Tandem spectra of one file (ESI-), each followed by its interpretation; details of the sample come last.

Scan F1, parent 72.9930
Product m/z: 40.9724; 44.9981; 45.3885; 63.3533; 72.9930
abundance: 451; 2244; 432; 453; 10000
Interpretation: Ion formula C2HO3-; adduct and structure open. A better scan would help confirm this. (p = 0.98). Eluted at 2.3 min. CE 30.
Structure candidates for C2H2O3 [M-H]-, most likely first: glyoxylate, O=CC(=O)O: 0.18; other: 0.82
Peak formulas, by exact mass: 72.9930 precursor; 44.9981 CHO2-

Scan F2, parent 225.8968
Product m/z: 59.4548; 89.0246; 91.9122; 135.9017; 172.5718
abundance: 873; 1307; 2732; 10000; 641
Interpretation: Likely inorganic or metal-containing ion. (p = 0.80). Eluted at 2.5 min. CE 30.

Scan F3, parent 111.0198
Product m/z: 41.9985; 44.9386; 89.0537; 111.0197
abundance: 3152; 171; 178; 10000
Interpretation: C4H3N2O2-; most likely C4H4N2O2 as [M-H]-. No structure assigned. (p = 0.81). Eluted at 2.5 min. CE 30.
Structure candidates for C4H4N2O2 [M-H]-, most likely first: Uracil, O=c1cc[nH]c(=O)[nH]1: 0.41; other: 0.59
Peak formulas, by exact mass: 111.0197 precursor; 41.9985 CNO-

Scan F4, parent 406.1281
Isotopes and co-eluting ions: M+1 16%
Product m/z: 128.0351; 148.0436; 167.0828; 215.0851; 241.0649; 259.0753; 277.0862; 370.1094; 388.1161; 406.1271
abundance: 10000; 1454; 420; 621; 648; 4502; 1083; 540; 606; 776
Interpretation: [M-H]- of C15H25N3O8S; a weak lead is gamma-Glutamyl-gamma-glutamyl-methionine, CSCCC(NC(=O)CCC(NC(=O)CCC(N)C(=O)O)C(=O)O)C(=O)O or something close to it. (p = 0.52). Eluted at 2.4 min. CE 30.
Structure candidates for C15H25N3O8S [M-H]-, most likely first: gamma-Glutamyl-gamma-glutamyl-methionine, CSCCC(NC(=O)CCC(NC(=O)CCC(N)C(=O)O)C(=O)O)C(=O)O: 0.18; Met-Glu-Glu, CSCCC(N)C(=O)NC(CCC(=O)O)C(=O)NC(CCC(=O)O)C(=O)O: 0.07; Glu-Glu-Met, CSCCC(NC(=O)C(CCC(=O)O)NC(=O)C(N)CCC(=O)O)C(=O)O: 0.03; other: 0.72
Peak formulas, by exact mass: 406.1271 precursor; 277.0862 C10H17N2O5S-; 259.0753 C10H15N2O4S-; 241.0649 C10H13N2O3S-; 215.0851 C9H15N2O2S-; 167.0828 C8H11N2O2-; 148.0436 C5H10NO2S-; 128.0351 C5H6NO3-

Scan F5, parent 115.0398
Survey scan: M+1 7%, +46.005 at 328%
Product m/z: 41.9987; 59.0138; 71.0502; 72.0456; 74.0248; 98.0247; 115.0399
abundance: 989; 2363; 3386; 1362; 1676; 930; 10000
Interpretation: C5H7O3-; most likely C5H8O3 as [M-H]-. No structure assigned. A better scan would help confirm this. (p = 0.91). Eluted at 2.6 min. CE 30.
Structure candidates for C5H8O3 [M-H]-, most likely first: 5-oxopentanoate, O=CCCCC(=O)O: 0.30; Levulinic acid, CC(=O)CCC(=O)O: 0.11; 2-hydroxy-3-oxopentanal, CCC(=O)C(O)C=O: 0.03; other: 0.56
Peak formulas, by exact mass: 115.0399 precursor; 71.0502 C4H7O-; 59.0138 C2H3O2-

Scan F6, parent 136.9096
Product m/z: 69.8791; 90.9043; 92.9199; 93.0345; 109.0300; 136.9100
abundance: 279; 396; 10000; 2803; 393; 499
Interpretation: Precursor loses CO2 to 92.9199. Eluted at 2.4 min. CE 30.

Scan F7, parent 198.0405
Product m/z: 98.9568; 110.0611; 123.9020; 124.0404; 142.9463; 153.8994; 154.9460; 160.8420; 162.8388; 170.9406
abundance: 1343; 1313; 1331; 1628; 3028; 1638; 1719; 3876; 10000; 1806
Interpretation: Likely inorganic or metal-containing ion. (p = 0.80) The spectrum may be mixed. Eluted at 2.3 min. CE 30.

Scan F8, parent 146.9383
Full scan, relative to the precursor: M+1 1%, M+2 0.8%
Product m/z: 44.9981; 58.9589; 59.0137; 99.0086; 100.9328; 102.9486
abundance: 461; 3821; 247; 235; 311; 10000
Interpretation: Likely iron adduct ion: FeC2H3O4-. (p = 0.97). Eluted at 2.4 min. CE 30.

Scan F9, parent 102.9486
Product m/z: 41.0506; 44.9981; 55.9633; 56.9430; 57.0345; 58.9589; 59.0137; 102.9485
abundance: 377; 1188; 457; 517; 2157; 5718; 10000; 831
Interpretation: Precursor loses CO2 to 58.9589. The spectrum may be mixed. Eluted at 2.5 min. CE 30.

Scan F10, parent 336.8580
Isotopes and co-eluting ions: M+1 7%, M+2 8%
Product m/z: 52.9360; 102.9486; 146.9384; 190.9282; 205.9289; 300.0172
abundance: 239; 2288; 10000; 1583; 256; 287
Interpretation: Likely inorganic or metal-containing ion. (p = 0.80). Eluted at 2.4 min. CE 30.

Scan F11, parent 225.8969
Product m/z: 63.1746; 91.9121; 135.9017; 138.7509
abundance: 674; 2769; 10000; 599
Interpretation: Likely inorganic or metal-containing ion. A better scan would help confirm this. (p = 0.78). Eluted at 2.4 min. CE 30.

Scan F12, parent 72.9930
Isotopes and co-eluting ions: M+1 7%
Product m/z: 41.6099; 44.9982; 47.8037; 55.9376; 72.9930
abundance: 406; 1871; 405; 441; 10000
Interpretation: Ion formula C2HO3-; adduct and structure open. A better scan would help confirm this. (p = 0.98). Eluted at 2.5 min. CE 30.
Structure candidates for C2H2O3 [M-H]-, most likely first: glyoxylate, O=CC(=O)O: 0.37; other: 0.63
Peak formulas, by exact mass: 72.9930 precursor; 44.9982 CHO2-

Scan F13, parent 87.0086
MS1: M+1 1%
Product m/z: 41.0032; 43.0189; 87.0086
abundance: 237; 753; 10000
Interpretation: Ion formula C3H3O3-; adduct and structure open. (p = 1.00). Eluted at 2.3 min. CE 30.
Peak formulas, by exact mass: 87.0086 precursor; 43.0189 C2H3O-; 41.0032 C2HO-

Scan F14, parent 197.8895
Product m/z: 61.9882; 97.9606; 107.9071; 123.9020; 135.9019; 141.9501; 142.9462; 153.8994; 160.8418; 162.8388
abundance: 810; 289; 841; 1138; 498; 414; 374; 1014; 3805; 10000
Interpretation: Likely inorganic or metal-containing ion. (p = 0.80) The spectrum may be mixed. Eluted at 2.6 min. CE 30.

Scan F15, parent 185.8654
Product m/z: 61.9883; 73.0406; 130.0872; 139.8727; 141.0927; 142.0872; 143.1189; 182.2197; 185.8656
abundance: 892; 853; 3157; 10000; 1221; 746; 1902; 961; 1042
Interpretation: Likely inorganic or metal-containing ion. A better scan would help confirm this. (p = 0.78). Eluted at 2.6 min. CE 30.

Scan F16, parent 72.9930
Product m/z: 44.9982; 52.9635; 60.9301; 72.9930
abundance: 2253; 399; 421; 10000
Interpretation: [M-H]- of C2H2O3; best candidate, uncertain: glyoxylate, O=CC(=O)O. (p = 0.55). Eluted at 2.4 min. CE 30.
Structure candidates for C2H2O3 [M-H]-, most likely first: glyoxylate, O=CC(=O)O: 0.55; 2,4-dioxabicyclo[1.1.0]butan-1-ol, OC12OC1O2: 0.08; dioxet-3-ol, Oc1coo1: 0.05; 3-hydroxyoxiran-2-one, O=C1OC1O: 0.04; other: 0.28
Peak formulas, by exact mass: 72.9930 precursor; 44.9982 CHO2-

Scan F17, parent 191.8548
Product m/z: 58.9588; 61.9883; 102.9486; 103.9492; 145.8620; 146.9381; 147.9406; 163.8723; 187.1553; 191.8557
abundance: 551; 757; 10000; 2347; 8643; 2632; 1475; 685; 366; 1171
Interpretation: Likely inorganic or metal-containing ion. (p = 0.80). Eluted at 2.4 min. CE 30.

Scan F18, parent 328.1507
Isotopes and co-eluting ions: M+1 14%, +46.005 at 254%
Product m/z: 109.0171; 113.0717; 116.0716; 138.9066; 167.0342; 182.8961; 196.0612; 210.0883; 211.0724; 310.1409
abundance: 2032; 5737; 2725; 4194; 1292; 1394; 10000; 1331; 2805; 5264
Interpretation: [M-H]- of C14H23N3O6; probably Pro-Asp-Val, CC(C)C(NC(=O)C(CC(=O)O)NC(=O)C1CCCN1)C(=O)O or a near isomer. Class: Peptidomimetics. (p = 0.71). Eluted at 2.5 min. CE 30.
Structure candidates for C14H23N3O6 [M-H]-, most likely first: Pro-Asp-Val, CC(C)C(NC(=O)C(CC(=O)O)NC(=O)C1CCCN1)C(=O)O: 0.71; other: 0.29
Peak formulas, by exact mass: 310.1409 C14H20N3O5-; 211.0724 C9H11N2O4-; 210.0883 C9H12N3O3-; 196.0612 C9H10NO4-; 167.0342 C8H7O4-; 116.0716 C5H10NO2-; 113.0717 C5H9N2O-; 109.0171 C5H3NO2-•

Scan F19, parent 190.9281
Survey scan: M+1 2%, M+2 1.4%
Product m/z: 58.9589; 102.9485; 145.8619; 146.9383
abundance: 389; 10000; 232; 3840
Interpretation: Likely inorganic or metal-containing ion. (p = 0.80). Eluted at 2.3 min. CE 30.

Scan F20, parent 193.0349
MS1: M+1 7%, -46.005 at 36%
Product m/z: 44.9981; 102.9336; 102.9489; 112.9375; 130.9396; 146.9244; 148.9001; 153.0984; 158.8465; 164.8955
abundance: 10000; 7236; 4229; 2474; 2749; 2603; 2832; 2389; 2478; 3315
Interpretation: Best ion formula, uncertain: C6H9O7-. Much of the strong signal is not assigned to this ion. Eluted at 2.5 min. CE 30.

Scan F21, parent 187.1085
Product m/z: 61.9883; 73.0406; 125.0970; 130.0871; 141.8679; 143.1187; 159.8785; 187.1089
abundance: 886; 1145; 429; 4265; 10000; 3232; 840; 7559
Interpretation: [M-H]- of C8H16N2O3; a weak lead is Gly-Leu, CC(C)CC(NC(=O)CN)C(=O)O or something close to it. The spectrum may be mixed. Eluted at 2.6 min. CE 30.

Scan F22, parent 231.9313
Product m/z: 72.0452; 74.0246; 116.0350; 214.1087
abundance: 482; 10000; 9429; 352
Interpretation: Likely inorganic or metal-containing ion. A better scan would help confirm this. (p = 0.78) The spectrum may be mixed. Eluted at 2.5 min. CE 30.

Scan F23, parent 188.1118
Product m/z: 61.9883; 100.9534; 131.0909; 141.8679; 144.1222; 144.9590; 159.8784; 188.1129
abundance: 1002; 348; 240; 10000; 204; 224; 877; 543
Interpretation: Ion formula C8H15N2O3-; adduct and structure open. The selected precursor is its M+1 isotope peak. The spectrum may be mixed. Eluted at 2.6 min. CE 30.

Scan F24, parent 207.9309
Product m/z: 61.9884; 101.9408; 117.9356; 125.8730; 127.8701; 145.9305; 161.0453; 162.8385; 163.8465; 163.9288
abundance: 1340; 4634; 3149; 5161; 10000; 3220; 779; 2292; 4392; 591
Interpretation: Likely inorganic or metal-containing ion. (p = 0.80) The spectrum may be mixed. Eluted at 2.6 min. CE 30.

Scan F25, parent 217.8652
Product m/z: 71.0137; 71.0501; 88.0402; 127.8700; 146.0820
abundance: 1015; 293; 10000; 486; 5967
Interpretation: Likely inorganic or metal-containing ion. A better scan would help confirm this. (p = 0.78) The spectrum may be mixed. Eluted at 2.3 min. CE 30.

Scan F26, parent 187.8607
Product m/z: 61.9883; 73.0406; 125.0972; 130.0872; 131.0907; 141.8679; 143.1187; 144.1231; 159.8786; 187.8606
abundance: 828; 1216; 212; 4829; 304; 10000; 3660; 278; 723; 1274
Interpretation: Likely inorganic or metal-containing ion. A better scan would help confirm this. (p = 0.78) The spectrum may be mixed. Eluted at 2.6 min. CE 30.

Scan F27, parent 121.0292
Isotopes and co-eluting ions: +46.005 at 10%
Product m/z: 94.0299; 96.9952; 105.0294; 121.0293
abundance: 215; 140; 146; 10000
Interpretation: Ion formula C7H5O2-; adduct and structure open. Eluted at 2.4 min. CE 30.

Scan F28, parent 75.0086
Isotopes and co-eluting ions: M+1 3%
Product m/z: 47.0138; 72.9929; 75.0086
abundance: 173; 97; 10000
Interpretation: Ion formula C2H3O3-; adduct and structure open. Possibly formed in the source. (p = 0.98). Eluted at 2.3 min. CE 30.
Peak formulas, by exact mass: 75.0086 precursor; 47.0138 CH3O2-

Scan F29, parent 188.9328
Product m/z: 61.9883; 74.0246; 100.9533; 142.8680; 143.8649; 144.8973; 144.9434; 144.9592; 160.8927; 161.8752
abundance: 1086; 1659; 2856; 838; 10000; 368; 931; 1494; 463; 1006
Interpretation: Likely inorganic or metal-containing ion. (p = 0.80) The spectrum may be mixed. Eluted at 2.3 min. CE 30.

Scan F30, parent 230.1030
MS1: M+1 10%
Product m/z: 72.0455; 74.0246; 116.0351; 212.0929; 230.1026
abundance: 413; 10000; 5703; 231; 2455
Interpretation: C10H16NO5-; most likely C10H17NO5 as [M-H]-. No structure assigned. Class: Carboxylic acids and derivatives. (p = 0.89). Eluted at 2.5 min. CE 30.
Peak formulas, by exact mass: 230.1026 precursor; 116.0351 C4H6NO3-; 74.0246 C2H4NO2-; 72.0455 C3H6NO-

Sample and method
Species: Mus musculus
Acquired on: Thermo Orbitrap Exploris 120
Study design: Young mice were gavaged with sodium fluoride at low or high dose or with saline for 8 weeks to test how fluoride affects the intestinal barrier and gut microbiota. Ileal contents were profiled by untargeted metabolomics to link metabolite changes to barrier and cytoskeleton effects.
This injection: dose: 0 mg/kg; extract: 80% methanol-water; treatment: saline control (gavage); strain: C57BL/6J; time: 8 weeks; material: ileal contents
Study: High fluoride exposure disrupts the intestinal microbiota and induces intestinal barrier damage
